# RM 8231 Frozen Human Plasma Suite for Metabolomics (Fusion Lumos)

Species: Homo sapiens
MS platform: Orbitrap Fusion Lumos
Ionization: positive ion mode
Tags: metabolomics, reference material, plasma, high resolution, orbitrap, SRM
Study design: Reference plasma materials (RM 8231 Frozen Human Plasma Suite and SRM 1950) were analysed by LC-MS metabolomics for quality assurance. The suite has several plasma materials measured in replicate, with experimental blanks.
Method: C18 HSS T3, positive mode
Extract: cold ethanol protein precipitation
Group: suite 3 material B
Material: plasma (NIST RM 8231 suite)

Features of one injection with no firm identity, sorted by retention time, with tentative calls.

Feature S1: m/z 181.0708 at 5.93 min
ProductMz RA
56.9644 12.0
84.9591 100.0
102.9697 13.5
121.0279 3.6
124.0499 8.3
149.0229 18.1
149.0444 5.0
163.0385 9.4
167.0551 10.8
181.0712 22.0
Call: Tentative composition C7H9N4O2+. This scan alone may not settle the call. Some main peaks are unassigned, so the spectrum may be mixed.

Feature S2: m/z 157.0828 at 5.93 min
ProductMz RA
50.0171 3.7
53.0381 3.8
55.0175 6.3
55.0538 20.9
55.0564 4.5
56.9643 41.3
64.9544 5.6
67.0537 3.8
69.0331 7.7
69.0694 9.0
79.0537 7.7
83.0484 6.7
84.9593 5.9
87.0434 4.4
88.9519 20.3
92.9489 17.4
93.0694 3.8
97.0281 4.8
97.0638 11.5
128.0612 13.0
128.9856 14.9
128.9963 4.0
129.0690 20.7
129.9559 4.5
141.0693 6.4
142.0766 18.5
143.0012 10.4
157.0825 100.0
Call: Tentative composition C6H14NaO3+. Some main peaks are unassigned, so the spectrum may be mixed.

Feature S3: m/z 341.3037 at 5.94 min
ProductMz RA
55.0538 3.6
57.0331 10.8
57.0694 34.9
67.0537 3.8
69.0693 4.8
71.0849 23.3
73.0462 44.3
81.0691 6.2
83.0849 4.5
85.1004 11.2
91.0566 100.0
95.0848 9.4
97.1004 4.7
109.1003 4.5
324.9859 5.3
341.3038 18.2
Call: Ion formula C21H41O3+; adduct and structure open. This scan alone may not settle the call. Some main peaks are unassigned, so the spectrum may be mixed.

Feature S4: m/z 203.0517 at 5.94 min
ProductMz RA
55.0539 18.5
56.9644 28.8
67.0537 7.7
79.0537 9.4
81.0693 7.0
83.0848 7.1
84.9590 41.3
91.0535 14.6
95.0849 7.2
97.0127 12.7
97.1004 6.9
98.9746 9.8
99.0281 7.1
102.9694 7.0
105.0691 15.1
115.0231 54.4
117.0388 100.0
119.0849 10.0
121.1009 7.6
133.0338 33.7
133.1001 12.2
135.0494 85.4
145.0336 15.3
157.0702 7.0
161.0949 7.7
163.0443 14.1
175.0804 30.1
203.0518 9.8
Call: Tentative composition C6H12NaO6+. The call may need more than this one scan. Some main peaks are unassigned, so the spectrum may be mixed.

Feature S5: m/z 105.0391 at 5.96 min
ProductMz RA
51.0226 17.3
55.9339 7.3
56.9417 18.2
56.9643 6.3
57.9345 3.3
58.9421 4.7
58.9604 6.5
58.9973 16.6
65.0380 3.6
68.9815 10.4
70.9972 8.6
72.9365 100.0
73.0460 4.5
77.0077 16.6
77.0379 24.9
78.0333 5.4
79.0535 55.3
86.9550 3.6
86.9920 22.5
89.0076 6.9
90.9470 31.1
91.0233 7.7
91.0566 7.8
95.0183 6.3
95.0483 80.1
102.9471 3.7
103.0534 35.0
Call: Mass differences fit C2H4 to 77.0077, C2H6O to 58.9973. Formula: undetermined. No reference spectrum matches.

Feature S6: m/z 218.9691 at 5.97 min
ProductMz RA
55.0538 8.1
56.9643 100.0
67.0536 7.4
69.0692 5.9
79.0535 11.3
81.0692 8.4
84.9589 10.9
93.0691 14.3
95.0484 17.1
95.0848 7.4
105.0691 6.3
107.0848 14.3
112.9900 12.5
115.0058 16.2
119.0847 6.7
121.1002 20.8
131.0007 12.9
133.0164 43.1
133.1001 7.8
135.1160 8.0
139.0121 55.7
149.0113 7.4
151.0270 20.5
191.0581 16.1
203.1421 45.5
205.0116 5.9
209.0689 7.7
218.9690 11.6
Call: Mass differences fit SO3 to 139.0121. Formula: undetermined. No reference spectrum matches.

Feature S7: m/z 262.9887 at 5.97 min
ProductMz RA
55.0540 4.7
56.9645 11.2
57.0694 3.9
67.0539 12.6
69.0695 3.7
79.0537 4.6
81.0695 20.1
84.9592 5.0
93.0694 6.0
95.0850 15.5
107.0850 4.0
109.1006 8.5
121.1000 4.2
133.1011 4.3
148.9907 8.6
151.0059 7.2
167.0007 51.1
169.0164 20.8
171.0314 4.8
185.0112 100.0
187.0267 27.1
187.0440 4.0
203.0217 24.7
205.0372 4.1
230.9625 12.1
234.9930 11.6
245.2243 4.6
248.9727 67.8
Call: Mass differences fit CO to 234.9930, CH4O to 230.9625. Tentative formulas, best first: C5H13O6P2S+ 0.08. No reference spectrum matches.

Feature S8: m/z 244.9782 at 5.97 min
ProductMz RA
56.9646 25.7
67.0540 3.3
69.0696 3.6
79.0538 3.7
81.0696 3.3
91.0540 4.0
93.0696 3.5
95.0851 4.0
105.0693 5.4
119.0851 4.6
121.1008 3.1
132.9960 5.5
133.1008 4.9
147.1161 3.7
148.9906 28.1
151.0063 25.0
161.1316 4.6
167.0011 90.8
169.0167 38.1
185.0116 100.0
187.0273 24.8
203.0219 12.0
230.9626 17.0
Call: Probably not a sample metabolite as such: calcium adduct ion, CaC7H9O5S+.
